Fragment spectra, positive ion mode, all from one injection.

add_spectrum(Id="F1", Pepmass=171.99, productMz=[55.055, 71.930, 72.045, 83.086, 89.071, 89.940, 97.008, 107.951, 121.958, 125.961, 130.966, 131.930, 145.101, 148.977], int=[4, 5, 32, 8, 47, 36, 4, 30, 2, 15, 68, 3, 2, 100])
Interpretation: Reads as inorganic or metal-containing ion. Estimated probability 0.80. Retention time: 193 s.

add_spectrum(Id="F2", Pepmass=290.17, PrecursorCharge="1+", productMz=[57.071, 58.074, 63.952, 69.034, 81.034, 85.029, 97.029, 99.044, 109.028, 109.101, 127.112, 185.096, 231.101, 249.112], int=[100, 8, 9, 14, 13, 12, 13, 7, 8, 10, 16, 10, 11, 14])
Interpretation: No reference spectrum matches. No confident formula. Fragments with one fitting formula: 109.101 C8H13+, 99.044 C5H7O2+, 97.029 C5H5O2+, 85.029 C4H5O2+, 81.034 C5H5O+, 69.034 C4H5O+, 57.071 C4H9+. Retention time: 193 s.

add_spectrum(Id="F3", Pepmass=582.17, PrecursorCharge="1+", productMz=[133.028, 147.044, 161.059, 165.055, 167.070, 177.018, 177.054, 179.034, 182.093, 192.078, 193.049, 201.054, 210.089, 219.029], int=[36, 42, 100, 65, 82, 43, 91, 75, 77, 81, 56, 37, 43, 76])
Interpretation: Best ion formula, uncertain: C30H29O12+. What was isolated is the M+1 isotope of that ion. Estimated probability 0.77. Retention time: 193 s.

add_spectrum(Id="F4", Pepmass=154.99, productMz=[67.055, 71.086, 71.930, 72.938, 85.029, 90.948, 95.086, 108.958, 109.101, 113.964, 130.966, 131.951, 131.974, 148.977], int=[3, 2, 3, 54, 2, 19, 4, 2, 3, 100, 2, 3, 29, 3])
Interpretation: Reads as inorganic or metal-containing ion. Estimated probability 0.80. Retention time: 193 s.

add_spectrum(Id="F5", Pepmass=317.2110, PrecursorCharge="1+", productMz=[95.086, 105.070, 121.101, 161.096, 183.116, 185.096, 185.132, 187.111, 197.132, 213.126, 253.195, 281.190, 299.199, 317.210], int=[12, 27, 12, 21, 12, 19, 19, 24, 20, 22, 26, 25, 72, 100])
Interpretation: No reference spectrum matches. No confident formula. Fragments with one fitting formula: 105.070 C8H9+, 95.086 C7H11+. Retention time: 193 s.

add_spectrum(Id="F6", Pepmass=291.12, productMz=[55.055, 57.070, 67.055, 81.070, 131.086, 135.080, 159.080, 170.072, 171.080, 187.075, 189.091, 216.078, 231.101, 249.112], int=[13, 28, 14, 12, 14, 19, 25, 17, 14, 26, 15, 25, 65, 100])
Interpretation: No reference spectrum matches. No confident formula. Fragments with one fitting formula: 170.072 C10H8N3+, 131.086 C10H11+, 81.070 C6H9+, 67.055 C5H7+, 57.070 C4H9+, 55.055 C4H7+. Retention time: 194 s.

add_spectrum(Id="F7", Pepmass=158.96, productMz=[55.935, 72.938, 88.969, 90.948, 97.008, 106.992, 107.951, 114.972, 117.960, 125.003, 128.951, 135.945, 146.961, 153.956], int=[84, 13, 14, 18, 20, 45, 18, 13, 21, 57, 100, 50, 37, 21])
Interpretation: Reads as inorganic or metal-containing ion. Estimated probability 0.80. Retention time: 194 s.

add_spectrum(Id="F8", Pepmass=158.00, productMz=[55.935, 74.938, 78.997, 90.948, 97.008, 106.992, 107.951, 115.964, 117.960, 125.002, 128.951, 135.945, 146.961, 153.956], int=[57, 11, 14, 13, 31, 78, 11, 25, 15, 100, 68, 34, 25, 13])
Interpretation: Reads as inorganic or metal-containing ion. Estimated probability 0.80. Retention time: 194 s.

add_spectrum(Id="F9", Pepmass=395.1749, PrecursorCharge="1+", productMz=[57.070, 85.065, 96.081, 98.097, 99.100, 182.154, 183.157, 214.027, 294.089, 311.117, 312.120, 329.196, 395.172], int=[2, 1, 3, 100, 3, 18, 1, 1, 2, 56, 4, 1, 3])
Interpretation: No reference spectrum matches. No confident formula. Fragments with one fitting formula: 98.097 C6H12N+. Retention time: 195 s.

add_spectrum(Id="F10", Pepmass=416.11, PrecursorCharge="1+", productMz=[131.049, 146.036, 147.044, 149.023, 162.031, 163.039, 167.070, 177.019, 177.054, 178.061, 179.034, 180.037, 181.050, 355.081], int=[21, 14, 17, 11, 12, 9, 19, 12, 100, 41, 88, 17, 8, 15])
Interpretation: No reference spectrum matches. No confident formula. Retention time: 195 s.

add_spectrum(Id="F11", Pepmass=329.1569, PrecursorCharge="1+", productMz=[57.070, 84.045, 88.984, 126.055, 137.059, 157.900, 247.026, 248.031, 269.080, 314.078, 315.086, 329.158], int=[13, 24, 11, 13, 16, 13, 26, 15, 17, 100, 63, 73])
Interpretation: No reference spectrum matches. No confident formula. Fragments with one fitting formula: 126.055 C6H8NO2+, 84.045 C4H6NO+, 57.070 C4H9+. Retention time: 195 s.

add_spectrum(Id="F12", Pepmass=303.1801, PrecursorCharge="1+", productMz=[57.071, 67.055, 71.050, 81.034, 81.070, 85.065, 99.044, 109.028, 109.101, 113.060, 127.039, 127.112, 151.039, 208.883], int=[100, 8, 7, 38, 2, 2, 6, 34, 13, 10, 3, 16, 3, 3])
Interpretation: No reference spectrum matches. No confident formula. Fragments with one fitting formula: 113.060 C6H9O2+, 109.101 C8H13+, 99.044 C5H7O2+, 81.034 C5H5O+, 71.050 C4H7O+, 67.055 C5H7+, 57.071 C4H9+. Retention time: 195 s.

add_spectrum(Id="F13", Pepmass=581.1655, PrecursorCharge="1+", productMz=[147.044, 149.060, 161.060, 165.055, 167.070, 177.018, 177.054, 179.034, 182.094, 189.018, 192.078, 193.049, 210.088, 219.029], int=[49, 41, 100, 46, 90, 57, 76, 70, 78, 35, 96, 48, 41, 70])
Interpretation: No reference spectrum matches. No confident formula. Retention time: 196 s.

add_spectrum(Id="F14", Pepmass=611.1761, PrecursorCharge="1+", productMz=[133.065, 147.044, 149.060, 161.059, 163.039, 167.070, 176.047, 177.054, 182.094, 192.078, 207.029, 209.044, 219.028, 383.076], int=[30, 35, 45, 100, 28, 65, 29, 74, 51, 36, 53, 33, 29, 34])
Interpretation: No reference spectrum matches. No confident formula. Retention time: 196 s.

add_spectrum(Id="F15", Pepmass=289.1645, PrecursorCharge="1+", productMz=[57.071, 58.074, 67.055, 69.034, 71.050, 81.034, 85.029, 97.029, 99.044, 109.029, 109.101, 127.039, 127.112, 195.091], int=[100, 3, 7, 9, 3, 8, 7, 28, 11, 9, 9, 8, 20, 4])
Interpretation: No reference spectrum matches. No confident formula. Fragments with one fitting formula: 109.101 C8H13+, 99.044 C5H7O2+, 97.029 C5H5O2+, 85.029 C4H5O2+, 81.034 C5H5O+, 69.034 C4H5O+, 67.055 C5H7+, 57.071 C4H9+. Retention time: 197 s.

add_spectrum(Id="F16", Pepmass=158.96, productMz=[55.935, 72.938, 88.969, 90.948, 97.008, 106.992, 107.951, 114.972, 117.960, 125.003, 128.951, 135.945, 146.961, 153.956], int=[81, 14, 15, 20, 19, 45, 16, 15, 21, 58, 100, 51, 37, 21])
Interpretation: Reads as inorganic or metal-containing ion. Estimated probability 0.80. Retention time: 198 s.

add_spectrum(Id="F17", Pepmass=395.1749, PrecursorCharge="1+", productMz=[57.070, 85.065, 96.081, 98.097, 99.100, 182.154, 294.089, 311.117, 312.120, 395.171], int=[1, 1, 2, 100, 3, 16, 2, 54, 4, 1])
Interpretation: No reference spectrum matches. No confident formula. Fragments with one fitting formula: 98.097 C6H12N+. Retention time: 198 s.

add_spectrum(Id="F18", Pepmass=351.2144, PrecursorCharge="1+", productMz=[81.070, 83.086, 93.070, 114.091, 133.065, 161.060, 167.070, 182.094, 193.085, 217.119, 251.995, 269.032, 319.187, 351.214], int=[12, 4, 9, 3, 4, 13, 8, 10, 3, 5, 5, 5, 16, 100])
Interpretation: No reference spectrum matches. No confident formula. Fragments with one fitting formula: 114.091 C6H12NO+, 93.070 C7H9+, 83.086 C6H11+, 81.070 C6H9+. Retention time: 199 s.

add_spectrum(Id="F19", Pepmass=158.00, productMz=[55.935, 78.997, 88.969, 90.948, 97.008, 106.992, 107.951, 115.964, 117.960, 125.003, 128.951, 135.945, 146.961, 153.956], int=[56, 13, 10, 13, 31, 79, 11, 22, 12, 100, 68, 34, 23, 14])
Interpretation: Reads as inorganic or metal-containing ion. Estimated probability 0.80. Retention time: 199 s.

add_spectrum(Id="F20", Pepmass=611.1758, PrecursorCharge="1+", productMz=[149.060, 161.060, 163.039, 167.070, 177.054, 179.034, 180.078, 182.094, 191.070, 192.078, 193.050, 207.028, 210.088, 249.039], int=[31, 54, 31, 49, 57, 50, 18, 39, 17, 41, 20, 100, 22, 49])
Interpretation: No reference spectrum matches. No confident formula. Retention time: 200 s.

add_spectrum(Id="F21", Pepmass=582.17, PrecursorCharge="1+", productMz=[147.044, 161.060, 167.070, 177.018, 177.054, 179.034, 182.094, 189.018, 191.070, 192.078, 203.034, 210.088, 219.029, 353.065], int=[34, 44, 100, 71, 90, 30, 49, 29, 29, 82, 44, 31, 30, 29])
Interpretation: Best ion formula, uncertain: C30H29O12+. What was isolated is the M+1 isotope of that ion. Estimated probability 0.76. Retention time: 200 s.

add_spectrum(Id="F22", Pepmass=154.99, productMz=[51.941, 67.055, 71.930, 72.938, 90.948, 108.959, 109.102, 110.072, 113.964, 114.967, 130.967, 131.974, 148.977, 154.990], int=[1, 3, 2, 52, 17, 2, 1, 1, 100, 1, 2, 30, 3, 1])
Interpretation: Reads as inorganic or metal-containing ion. Estimated probability 0.80. Retention time: 200 s.

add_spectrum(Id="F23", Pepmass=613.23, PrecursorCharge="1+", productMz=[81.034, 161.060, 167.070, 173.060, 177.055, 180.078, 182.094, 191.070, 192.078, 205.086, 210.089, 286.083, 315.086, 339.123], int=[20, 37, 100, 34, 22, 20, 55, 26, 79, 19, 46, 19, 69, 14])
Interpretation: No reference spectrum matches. No confident formula. Fragments with one fitting formula: 81.034 C5H5O+. Retention time: 200 s.

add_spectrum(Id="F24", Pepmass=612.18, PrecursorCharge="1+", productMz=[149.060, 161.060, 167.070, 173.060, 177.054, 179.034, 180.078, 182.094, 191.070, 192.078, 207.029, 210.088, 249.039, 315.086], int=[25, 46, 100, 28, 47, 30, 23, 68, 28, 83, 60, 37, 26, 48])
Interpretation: Ion C31H31O13+, likely [M+H]+ of C31H30O13; structure open. What was isolated is the M+1 isotope of that ion. Estimated probability 0.76. Retention time: 201 s.

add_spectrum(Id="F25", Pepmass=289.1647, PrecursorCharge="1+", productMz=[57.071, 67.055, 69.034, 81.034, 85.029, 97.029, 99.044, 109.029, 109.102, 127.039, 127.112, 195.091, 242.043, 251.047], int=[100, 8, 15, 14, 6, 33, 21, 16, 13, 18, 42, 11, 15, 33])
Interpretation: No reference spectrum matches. No confident formula. Fragments with one fitting formula: 127.112 C8H15O+, 127.039 C6H7O3+, 109.102 C8H13+, 99.044 C5H7O2+, 97.029 C5H5O2+, 85.029 C4H5O2+, 81.034 C5H5O+, 69.034 C4H5O+, 67.055 C5H7+, 57.071 C4H9+. Retention time: 201 s.

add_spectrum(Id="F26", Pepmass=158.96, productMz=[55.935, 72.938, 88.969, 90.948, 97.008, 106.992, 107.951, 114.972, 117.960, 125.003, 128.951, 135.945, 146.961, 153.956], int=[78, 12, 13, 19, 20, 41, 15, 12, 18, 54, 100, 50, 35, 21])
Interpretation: Reads as inorganic or metal-containing ion. Estimated probability 0.80. Retention time: 201 s.

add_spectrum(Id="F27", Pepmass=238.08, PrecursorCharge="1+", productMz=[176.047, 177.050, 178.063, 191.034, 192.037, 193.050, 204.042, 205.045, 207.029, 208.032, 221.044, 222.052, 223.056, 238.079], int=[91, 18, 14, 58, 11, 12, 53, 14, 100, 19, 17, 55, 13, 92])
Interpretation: Best ion formula, uncertain: C12H13O5+. What was isolated is the M+1 isotope of that ion. Estimated probability 0.66. Retention time: 203 s.

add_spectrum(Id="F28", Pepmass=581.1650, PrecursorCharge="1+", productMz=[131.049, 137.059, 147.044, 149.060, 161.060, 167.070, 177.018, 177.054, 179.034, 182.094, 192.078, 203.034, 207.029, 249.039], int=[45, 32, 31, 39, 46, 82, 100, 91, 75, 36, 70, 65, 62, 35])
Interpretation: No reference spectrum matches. No confident formula. Retention time: 203 s.

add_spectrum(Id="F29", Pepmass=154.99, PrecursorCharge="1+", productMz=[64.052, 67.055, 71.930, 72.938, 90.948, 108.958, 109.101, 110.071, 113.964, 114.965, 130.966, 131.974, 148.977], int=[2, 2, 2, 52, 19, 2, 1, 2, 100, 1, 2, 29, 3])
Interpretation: Reads as inorganic or metal-containing ion. Estimated probability 0.80. Retention time: 204 s.

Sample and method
Organism: Euphorbiaceae
Instrument: Q-Exactive Plus
Preparation in this study: Crude EtOAc extracts of plant material; Q-Exactive Plus, data-dependent MS2, positive ionisation mode.
This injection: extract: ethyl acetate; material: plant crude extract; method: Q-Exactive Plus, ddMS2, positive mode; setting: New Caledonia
Project: New Caledonian Euphorbiaceae part1
